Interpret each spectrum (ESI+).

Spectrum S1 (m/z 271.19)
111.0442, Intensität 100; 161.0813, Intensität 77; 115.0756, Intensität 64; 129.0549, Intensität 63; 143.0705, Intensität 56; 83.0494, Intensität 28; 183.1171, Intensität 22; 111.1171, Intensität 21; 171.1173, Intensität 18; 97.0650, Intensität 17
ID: By mass alone: 161.0813 C7H13O4+, 143.0705 C7H11O3+, 129.0549 C6H9O3+, 115.0756 C6H11O2+, 111.0442 C6H7O2+. Retention 9.4 min.

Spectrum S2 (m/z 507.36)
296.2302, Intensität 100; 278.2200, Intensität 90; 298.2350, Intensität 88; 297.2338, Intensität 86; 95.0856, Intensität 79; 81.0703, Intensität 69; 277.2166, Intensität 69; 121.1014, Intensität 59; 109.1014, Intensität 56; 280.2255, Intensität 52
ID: By mass alone: 121.1014 C9H13+, 109.1014 C8H13+, 95.0856 C7H11+, 81.0703 C6H9+. Retention 10.6 min.

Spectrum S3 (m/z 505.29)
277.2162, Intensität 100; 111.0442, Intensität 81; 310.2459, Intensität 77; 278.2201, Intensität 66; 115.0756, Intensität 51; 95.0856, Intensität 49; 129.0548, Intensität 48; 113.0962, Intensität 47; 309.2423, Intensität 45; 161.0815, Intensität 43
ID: By mass alone: 129.0548 C6H9O3+, 115.0756 C6H11O2+, 113.0962 C7H13O+, 111.0442 C6H7O2+, 95.0856 C7H11+. Retention 10.5 min.

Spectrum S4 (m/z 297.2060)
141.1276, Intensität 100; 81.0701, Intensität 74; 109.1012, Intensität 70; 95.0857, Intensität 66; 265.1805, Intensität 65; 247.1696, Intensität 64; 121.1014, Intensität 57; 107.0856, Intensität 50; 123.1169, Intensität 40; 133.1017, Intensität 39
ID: By mass alone: 141.1276 C9H17O+, 121.1014 C9H13+, 109.1012 C8H13+, 95.0857 C7H11+, 81.0701 C6H9+. Retention 10.3 min.

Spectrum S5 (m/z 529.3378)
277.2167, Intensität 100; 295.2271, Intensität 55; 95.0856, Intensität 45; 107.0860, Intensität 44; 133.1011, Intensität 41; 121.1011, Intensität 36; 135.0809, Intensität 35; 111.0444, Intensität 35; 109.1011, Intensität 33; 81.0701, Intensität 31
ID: By mass alone: 135.0809 C9H11O+, 133.1011 C10H13+, 121.1011 C9H13+, 107.0860 C8H11+, 95.0856 C7H11+. Retention 9.7 min.

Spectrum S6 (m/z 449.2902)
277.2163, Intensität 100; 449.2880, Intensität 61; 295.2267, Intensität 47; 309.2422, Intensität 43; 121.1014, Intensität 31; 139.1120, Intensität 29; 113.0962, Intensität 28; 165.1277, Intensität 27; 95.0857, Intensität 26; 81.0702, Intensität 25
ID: By mass alone: 165.1277 C11H17O+, 139.1120 C9H15O+, 121.1014 C9H13+, 113.0962 C7H13O+, 95.0857 C7H11+. Retention 10.9 min.

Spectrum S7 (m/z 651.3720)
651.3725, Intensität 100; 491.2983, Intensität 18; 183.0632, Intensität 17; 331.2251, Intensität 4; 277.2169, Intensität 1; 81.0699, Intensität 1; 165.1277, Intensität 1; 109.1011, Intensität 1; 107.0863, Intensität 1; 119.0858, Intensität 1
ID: By mass alone: 165.1277 C11H17O+, 109.1011 C8H13+, 81.0699 C6H9+. Retention 10.9 min.

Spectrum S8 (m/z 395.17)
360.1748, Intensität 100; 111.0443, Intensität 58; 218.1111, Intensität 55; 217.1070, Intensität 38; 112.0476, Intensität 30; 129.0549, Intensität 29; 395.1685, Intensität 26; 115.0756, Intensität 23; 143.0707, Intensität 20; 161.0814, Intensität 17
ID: By mass alone: 161.0814 C7H13O4+, 143.0707 C7H11O3+, 129.0549 C6H9O3+, 115.0756 C6H11O2+, 111.0443 C6H7O2+. Retention 7.3 min.

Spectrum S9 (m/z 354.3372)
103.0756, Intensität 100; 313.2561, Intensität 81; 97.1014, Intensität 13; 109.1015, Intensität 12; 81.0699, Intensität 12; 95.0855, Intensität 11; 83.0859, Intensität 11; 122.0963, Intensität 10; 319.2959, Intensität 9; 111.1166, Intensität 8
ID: By mass alone: 109.1015 C8H13+, 103.0756 C5H11O2+, 97.1014 C7H13+, 95.0855 C7H11+, 81.0699 C6H9+. Retention 11.2 min.

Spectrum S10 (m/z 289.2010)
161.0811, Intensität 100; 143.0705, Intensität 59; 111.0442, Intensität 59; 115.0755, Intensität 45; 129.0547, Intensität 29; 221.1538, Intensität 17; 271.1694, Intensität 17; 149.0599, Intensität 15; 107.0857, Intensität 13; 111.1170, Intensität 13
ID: By mass alone: 161.0811 C7H13O4+, 143.0705 C7H11O3+, 129.0547 C6H9O3+, 115.0755 C6H11O2+, 111.1170 C8H15+. Retention 9.0 min.

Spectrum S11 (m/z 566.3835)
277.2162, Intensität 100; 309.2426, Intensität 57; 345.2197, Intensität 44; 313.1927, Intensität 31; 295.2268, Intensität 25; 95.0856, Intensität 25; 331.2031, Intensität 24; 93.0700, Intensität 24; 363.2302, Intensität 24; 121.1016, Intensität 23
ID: By mass alone: 121.1016 C9H13+, 95.0856 C7H11+, 93.0700 C7H9+. Retention 11.3 min.

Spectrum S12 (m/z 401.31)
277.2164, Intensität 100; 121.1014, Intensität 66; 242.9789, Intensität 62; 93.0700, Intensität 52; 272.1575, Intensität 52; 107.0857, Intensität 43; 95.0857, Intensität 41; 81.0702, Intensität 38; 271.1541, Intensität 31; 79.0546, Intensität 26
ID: Ion formula probably C22H42NO5+. The selected precursor is its M+1 isotope peak. Retention 10.4 min.

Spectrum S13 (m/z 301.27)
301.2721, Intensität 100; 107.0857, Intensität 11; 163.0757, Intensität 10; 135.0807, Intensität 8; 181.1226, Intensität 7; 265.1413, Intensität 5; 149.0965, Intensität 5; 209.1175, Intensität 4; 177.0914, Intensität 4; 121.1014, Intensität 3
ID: Not annotated. Retention 9.4 min.

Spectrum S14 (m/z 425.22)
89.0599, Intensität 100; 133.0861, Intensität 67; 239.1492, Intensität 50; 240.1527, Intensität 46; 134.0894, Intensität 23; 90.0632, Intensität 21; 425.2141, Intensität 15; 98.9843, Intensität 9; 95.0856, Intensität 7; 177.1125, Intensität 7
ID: By mass alone: 133.0861 C6H13O3+, 95.0856 C7H11+, 89.0599 C4H9O2+. Often a marker: 133.0861 (polyethylene glycol unit), 89.0599 (polyethylene glycol unit); isomers are possible. Retention 10.8 min.

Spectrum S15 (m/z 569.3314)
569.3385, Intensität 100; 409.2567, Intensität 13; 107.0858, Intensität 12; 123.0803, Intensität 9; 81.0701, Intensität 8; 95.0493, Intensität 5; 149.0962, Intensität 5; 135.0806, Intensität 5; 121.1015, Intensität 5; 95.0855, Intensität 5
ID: By mass alone: 149.0962 C10H13O+, 123.0803 C8H11O+, 107.0858 C8H11+, 95.0493 C6H7O+, 81.0701 C6H9+. Retention 9.8 min.

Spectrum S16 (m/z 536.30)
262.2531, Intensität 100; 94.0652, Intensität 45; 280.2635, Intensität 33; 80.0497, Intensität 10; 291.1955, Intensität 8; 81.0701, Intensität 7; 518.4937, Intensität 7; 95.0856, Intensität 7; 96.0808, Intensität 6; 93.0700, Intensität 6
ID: By mass alone: 96.0808 C6H10N+, 95.0856 C7H11+, 94.0652 C6H8N+, 81.0701 C6H9+, 80.0497 C5H6N+. Retention 10.6 min.

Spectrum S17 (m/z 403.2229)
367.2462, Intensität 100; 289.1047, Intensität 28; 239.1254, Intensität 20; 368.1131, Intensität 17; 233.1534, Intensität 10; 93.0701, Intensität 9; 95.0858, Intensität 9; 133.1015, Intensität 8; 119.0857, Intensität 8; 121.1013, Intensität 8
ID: By mass alone: 133.1015 C10H13+, 121.1013 C9H13+, 119.0857 C9H11+, 95.0858 C7H11+, 93.0701 C7H9+. Retention 9.8 min.

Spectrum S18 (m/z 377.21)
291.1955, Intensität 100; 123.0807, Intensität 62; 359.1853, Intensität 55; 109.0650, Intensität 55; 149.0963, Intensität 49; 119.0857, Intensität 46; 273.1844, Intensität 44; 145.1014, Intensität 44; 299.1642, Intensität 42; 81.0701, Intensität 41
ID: By mass alone: 149.0963 C10H13O+, 145.1014 C11H13+, 123.0807 C8H11O+, 119.0857 C9H11+, 109.0650 C7H9O+. Retention 8.3 min.

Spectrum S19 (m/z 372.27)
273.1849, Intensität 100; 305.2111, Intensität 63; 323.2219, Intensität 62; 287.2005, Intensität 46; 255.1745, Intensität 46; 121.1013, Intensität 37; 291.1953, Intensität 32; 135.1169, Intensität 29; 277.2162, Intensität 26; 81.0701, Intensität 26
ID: By mass alone: 135.1169 C10H15+, 121.1013 C9H13+, 81.0701 C6H9+. Retention 10.6 min.

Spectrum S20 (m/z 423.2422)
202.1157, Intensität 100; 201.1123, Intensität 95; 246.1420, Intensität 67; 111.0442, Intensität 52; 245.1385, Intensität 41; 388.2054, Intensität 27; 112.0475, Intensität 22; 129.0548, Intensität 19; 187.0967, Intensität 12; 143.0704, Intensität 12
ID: Likely formula C19H32O9 ([M+NH4]+, ion C19H36NO9+). The selected precursor is its M+1 isotope peak. Retention 8.1 min.

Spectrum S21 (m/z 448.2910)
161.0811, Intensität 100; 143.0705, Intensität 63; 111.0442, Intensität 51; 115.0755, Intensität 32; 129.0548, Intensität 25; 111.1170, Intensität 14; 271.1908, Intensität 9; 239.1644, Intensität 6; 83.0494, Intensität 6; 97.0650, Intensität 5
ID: By mass alone: 161.0811 C7H13O4+, 143.0705 C7H11O3+, 129.0548 C6H9O3+, 115.0755 C6H11O2+, 111.0442 C6H7O2+. Retention 10.4 min.

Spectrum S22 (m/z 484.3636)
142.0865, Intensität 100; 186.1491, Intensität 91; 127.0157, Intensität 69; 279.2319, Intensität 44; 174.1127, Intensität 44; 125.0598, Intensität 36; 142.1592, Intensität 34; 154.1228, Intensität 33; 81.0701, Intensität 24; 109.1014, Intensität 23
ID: By mass alone: 174.1127 C8H16NO3+, 154.1228 C9H16NO+, 142.1592 C9H20N+, 142.0865 C7H12NO2+, 125.0598 C7H9O2+. Retention 10.6 min.

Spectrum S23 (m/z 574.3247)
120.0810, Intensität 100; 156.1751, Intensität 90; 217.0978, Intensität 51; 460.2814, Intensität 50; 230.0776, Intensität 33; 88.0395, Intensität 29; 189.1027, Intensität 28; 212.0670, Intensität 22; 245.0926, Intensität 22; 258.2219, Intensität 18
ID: By mass alone: 156.1751 C10H22N+, 120.0810 C8H10N+, 88.0395 C3H6NO2+. Often a marker: 120.0810 (phenylalanine immonium); isomers are possible. Retention 9.5 min.

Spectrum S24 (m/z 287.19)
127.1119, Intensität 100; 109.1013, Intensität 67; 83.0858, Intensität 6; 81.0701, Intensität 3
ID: By mass alone: 127.1119 C8H15O+, 109.1013 C8H13+, 83.0858 C6H11+. Retention 9.1 min.

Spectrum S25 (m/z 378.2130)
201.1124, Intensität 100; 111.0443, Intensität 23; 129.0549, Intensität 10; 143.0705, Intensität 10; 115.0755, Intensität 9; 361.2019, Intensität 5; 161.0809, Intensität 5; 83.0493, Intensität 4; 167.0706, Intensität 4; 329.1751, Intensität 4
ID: By mass alone: 143.0705 C7H11O3+, 129.0549 C6H9O3+, 115.0755 C6H11O2+, 111.0443 C6H7O2+. Retention 9.2 min.

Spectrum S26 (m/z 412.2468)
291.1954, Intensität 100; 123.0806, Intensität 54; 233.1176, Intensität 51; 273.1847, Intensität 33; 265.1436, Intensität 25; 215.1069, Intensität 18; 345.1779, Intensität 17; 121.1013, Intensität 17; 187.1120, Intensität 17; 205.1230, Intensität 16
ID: By mass alone: 123.0806 C8H11O+, 121.1013 C9H13+. Retention 8.5 min.

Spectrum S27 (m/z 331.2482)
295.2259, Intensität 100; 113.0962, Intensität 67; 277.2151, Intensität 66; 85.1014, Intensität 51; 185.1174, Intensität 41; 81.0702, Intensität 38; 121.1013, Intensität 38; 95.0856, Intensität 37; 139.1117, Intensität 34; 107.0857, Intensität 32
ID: By mass alone: 121.1013 C9H13+, 113.0962 C7H13O+, 95.0856 C7H11+, 85.1014 C6H13+, 81.0702 C6H9+. Retention 8.2 min.

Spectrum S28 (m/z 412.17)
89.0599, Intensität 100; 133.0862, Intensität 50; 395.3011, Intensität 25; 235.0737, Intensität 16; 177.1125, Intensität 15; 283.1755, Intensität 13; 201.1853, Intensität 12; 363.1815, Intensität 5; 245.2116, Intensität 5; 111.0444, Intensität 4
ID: By mass alone: 133.0862 C6H13O3+, 89.0599 C4H9O2+. Often a marker: 133.0862 (polyethylene glycol unit), 89.0599 (polyethylene glycol unit); isomers are possible. Retention 9.6 min.

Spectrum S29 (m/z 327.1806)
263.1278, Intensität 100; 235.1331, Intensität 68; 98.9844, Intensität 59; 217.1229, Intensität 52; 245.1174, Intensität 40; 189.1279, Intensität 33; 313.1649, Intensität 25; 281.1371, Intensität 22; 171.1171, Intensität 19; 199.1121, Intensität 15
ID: No annotation. Retention 9.3 min.

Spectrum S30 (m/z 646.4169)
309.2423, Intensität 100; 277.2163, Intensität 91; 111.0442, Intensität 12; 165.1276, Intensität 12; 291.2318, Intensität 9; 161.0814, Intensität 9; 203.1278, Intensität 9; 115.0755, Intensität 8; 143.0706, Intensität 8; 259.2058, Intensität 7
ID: By mass alone: 165.1276 C11H17O+, 161.0814 C7H13O4+, 143.0706 C7H11O3+, 115.0755 C6H11O2+, 111.0442 C6H7O2+. Retention 10.9 min.

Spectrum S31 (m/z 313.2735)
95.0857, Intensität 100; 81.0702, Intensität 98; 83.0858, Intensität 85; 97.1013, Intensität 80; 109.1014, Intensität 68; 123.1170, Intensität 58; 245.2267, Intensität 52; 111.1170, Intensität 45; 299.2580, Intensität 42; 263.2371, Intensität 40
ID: By mass alone: 109.1014 C8H13+, 97.1013 C7H13+, 95.0857 C7H11+, 83.0858 C6H11+, 81.0702 C6H9+. Retention 11.0 min.

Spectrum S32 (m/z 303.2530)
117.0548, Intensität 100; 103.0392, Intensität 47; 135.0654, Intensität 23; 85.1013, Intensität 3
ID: By mass alone: 135.0654 C5H11O4+, 117.0548 C5H9O3+, 103.0392 C4H7O3+. Retention 11.2 min.

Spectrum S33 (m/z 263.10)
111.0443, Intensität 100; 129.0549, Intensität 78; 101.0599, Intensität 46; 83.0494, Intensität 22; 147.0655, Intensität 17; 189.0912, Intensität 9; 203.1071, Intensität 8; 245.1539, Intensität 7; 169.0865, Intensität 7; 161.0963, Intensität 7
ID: By mass alone: 147.0655 C6H11O4+, 129.0549 C6H9O3+, 111.0443 C6H7O2+, 101.0599 C5H9O2+, 83.0494 C5H7O+. Retention 7.6 min.

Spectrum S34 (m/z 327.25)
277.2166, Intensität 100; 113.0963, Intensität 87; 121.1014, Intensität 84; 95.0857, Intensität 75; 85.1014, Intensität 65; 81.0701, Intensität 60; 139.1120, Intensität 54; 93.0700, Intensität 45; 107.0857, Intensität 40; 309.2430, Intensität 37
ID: By mass alone: 121.1014 C9H13+, 113.0963 C7H13O+, 95.0857 C7H11+, 85.1014 C6H13+, 81.0701 C6H9+. Retention 10.2 min.

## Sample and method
Source given for the study: environmental samples
Acquired on: Q Exactive
Study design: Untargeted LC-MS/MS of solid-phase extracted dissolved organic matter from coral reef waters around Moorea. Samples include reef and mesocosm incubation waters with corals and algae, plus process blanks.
Setting: coral reef, Moorea
Extract: solid-phase extraction (PPL)
Material: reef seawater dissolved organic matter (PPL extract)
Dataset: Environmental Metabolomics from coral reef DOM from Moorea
Keywords: DOM, Coral Reef, Moorea, Diossolved Organic Matter, Environmental Metabolomics
